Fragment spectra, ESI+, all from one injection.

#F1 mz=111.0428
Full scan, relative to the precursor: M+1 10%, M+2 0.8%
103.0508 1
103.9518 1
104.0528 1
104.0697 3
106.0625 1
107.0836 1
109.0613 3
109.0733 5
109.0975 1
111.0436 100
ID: Best ion formula, uncertain: C6H7O2+. May be an in-source fragment. RT 544 s. CE 6.

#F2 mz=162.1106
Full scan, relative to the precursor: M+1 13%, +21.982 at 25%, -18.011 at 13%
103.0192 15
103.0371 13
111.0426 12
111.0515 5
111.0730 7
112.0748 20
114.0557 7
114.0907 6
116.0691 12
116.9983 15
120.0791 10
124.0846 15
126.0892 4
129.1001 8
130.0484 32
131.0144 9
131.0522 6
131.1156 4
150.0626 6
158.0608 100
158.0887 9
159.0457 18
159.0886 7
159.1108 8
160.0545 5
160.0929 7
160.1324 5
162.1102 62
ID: Best ion formula, uncertain: C7H16NO3+. The call may need more than this one scan. Much of the strong signal is not assigned to this ion. RT 546 s. CE 10.5.

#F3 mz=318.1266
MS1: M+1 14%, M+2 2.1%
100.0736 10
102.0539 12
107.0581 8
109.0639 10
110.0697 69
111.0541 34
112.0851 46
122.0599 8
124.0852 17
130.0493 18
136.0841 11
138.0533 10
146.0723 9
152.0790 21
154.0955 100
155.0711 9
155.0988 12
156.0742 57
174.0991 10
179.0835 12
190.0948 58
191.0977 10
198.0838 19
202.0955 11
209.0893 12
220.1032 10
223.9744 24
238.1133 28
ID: Best ion formula, uncertain: C12H20N3O7+. Estimated probability 0.54. RT 549 s. CE 23.
Possible structures for C12H19N3O7 [M+H]+ (probability): O=C(O)C(Cc1cnc[nH]1)NC1OC(CO)C(O)C(O)C1O, p=18%; N-(1-Deoxy-1-fructosyl)histidine, O=C(O)C(Cc1c[nH]cn1)NCC1(O)OC(CO)C(O)C1O, p=17%; not listed, p=65%
Assigned peaks: 209.0893 = C10H13N2O3+; 202.0955 = C11H12N3O+; 190.0948 = C10H12N3O+; 154.0955 = C7H12N3O+; 138.0533 = C7H8NO2+; 130.0493 = C5H8NO3+; 124.0852 = C6H10N3+; 122.0599 = C7H8NO+; 112.0851 = C5H10N3+; 111.0541 = C5H7N2O+; 110.0697 = C5H8N3+; 109.0639 = C7H9O+; 102.0539 = C4H8NO2+

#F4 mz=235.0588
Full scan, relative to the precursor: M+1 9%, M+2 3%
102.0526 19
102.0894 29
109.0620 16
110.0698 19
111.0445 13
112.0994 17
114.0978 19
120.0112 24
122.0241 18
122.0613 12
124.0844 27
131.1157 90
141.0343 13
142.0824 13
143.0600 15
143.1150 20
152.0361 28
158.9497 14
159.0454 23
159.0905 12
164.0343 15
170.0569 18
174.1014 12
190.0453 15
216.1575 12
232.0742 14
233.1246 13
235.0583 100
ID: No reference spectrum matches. Formula: undetermined. Fragments with one fitting formula: 110.0698 C5H8N3+. RT 549 s. CE 16.

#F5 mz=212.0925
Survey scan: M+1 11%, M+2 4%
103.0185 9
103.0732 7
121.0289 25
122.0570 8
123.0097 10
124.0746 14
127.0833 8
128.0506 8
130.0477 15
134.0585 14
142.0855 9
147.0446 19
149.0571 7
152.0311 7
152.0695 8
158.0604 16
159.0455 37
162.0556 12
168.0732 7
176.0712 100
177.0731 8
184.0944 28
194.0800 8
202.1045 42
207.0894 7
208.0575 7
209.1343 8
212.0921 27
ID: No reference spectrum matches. Formula: undetermined. Precursor loses 2 H2O to 176.0712, 3 H2O to 158.0604, C3H9NO2 to 121.0289. Fragments with one fitting formula: 152.0695 C8H10NO2+, 142.0855 C7H12NO2+. RT 549 s. CE 14.5.

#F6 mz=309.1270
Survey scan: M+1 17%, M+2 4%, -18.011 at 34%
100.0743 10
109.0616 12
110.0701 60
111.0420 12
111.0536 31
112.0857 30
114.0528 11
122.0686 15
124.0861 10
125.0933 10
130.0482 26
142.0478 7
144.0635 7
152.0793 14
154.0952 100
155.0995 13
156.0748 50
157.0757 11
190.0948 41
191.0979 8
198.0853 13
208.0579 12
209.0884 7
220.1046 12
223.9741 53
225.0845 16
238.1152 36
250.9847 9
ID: Best ion formula, uncertain: C11H21N2O8+. The call may need more than this one scan. RT 549 s. CE 22.

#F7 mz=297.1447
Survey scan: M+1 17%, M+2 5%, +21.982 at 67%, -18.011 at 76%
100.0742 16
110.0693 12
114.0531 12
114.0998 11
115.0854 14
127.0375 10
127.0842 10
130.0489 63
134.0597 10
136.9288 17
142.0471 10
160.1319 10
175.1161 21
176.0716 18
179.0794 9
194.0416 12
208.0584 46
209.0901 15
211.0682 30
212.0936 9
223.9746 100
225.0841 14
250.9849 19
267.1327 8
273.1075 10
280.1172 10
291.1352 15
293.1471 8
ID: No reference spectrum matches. Formula: undetermined. Fragments with one fitting formula: 130.0489 C5H8NO3+, 115.0854 C5H11N2O+. RT 549 s. CE 21.

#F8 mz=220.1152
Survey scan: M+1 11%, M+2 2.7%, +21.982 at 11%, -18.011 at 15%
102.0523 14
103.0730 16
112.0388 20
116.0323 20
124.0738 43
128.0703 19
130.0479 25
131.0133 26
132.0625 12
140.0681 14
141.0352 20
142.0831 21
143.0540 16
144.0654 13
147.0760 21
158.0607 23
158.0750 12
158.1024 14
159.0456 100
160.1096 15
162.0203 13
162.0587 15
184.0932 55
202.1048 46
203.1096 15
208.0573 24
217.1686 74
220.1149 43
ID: Best ion formula, uncertain: C9H18NO5+. A better scan would help confirm this. Much of the strong signal is not assigned to this ion. RT 550 s. CE 15.

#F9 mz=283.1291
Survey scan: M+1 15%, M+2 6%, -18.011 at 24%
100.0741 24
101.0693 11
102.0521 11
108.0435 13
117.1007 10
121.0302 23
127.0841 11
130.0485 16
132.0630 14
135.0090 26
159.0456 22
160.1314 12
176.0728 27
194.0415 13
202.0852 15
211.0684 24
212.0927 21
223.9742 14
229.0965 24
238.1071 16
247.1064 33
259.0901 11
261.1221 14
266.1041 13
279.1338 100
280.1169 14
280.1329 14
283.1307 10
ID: Best ion formula, uncertain: C10H23N2O5S+. A better scan would help confirm this. RT 550 s. CE 20.

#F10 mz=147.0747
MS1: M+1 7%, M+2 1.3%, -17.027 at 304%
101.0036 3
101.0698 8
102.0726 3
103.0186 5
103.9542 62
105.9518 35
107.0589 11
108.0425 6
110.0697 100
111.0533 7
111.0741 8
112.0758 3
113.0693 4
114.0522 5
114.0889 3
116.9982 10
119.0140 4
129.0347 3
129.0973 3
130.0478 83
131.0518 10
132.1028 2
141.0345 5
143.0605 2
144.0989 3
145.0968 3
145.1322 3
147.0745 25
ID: Best ion formula, uncertain: C5H11N2O3+. Another ion of the same compound would help confirm this. RT 550 s. CE 9.3.

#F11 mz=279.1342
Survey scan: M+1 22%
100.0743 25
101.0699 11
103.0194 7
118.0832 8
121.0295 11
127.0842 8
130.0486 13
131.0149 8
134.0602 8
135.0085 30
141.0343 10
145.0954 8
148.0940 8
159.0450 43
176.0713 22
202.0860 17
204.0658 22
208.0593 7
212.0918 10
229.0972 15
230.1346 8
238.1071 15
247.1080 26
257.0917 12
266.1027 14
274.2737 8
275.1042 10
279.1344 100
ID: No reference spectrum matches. Formula: undetermined. Precursor loses CH4O to 247.1080. Fragments with one fitting formula: 145.0954 C6H13N2O2+, 130.0486 C5H8NO3+, 101.0699 C4H9N2O+. RT 550 s. CE 20.

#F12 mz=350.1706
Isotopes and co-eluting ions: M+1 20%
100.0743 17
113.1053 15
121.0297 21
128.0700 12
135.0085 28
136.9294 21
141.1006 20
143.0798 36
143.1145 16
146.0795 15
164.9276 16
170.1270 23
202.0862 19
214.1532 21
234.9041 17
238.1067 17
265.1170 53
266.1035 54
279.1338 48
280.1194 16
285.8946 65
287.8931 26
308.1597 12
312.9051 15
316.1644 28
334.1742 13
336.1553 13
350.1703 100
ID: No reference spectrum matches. Formula: undetermined. Precursor loses C2H2O to 308.1597. Fragments with one fitting formula: 170.1270 C8H16N3O+, 146.0795 C6H12NO3+, 143.0798 C6H11N2O2+, 128.0700 C6H10NO2+. RT 552 s. CE 26.

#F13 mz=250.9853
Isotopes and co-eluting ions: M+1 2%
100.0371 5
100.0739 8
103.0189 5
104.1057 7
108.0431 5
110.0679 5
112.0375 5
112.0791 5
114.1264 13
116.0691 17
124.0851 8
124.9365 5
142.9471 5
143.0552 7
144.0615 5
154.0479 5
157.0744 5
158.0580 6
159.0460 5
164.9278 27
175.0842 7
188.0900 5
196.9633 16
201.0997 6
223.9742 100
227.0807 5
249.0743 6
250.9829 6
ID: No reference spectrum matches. Formula: undetermined. Precursor loses HCN to 223.9742. RT 553 s. CE 18.

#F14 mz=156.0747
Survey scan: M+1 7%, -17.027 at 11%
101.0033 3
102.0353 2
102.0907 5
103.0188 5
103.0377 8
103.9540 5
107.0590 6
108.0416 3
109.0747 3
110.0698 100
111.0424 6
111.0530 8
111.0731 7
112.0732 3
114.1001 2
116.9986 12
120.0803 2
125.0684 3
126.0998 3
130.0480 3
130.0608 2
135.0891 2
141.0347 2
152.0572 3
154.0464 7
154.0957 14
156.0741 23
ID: Likely histidine, NC(Cc1c[nH]cn1)C(=O)O (C6H9N3O2, [M+H]+). Class: Carboxylic acids and derivatives. A better scan would help confirm this. Estimated probability 0.86. RT 553 s. CE 10.
Possible structures for C6H9N3O2 [M+H]+ (probability): histidine, NC(Cc1c[nH]cn1)C(=O)O, p=86%; not listed, p=14%
Assigned peaks: 156.0741 = C6H10N3O2+ precursor; 110.0698 = C5H8N3+ histidine immonium

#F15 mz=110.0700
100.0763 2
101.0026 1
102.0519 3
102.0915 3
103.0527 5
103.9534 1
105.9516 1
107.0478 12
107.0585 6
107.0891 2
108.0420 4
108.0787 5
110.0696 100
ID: Best ion formula, uncertain: C5H8N3+. A better scan would help confirm this. RT 554 s. CE 6.

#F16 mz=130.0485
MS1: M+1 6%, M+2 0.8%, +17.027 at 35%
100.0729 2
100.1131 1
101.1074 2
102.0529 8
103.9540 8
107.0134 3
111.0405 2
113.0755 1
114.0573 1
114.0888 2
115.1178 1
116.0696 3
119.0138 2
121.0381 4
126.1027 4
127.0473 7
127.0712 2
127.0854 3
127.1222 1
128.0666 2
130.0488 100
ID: Best ion formula, uncertain: C5H8NO3+. A better scan would help confirm this. RT 557 s. CE 8.

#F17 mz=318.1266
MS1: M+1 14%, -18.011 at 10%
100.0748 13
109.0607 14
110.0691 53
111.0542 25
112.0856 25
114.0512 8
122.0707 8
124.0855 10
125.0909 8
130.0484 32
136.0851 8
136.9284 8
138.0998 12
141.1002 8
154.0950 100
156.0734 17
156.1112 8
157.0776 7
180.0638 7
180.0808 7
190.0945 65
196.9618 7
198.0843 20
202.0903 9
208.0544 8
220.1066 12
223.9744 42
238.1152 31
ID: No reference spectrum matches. Formula: undetermined. Fragments with one fitting formula: 156.1112 C7H14N3O+, 136.0851 C7H10N3+, 130.0484 C5H8NO3+, 124.0855 C6H10N3+, 112.0856 C5H10N3+, 111.0542 C5H7N2O+. RT 557 s. CE 23.

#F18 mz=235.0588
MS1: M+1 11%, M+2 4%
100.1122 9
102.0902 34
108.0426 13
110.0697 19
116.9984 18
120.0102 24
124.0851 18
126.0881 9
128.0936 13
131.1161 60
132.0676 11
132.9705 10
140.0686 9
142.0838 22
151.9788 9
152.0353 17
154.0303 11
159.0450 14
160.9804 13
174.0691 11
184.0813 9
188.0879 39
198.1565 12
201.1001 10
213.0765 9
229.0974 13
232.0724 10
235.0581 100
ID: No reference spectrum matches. Formula: undetermined. Fragments with one fitting formula: 124.0851 C6H10N3+, 110.0697 C5H8N3+. RT 557 s. CE 16.

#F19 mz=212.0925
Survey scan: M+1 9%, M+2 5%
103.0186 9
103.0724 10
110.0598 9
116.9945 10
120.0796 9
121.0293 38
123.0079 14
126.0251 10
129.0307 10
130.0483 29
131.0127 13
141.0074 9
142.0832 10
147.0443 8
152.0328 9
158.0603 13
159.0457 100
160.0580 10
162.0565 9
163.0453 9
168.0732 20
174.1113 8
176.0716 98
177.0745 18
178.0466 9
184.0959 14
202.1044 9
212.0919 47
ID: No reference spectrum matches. Formula: undetermined. Precursor loses 2 H2O to 176.0716, 3 H2O to 158.0603, C3H9NO2 to 121.0293. Fragments with one fitting formula: 120.0796 C8H10N+, 110.0598 C6H8NO+. RT 557 s. CE 14.5.

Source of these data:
Source: Homo sapiens
MS platform: Agilent 6550 QTOF
Sample: method: HILIC positive mode; material: follicular fluid; sample source: Follicular fluid; fertility status: Control
Project: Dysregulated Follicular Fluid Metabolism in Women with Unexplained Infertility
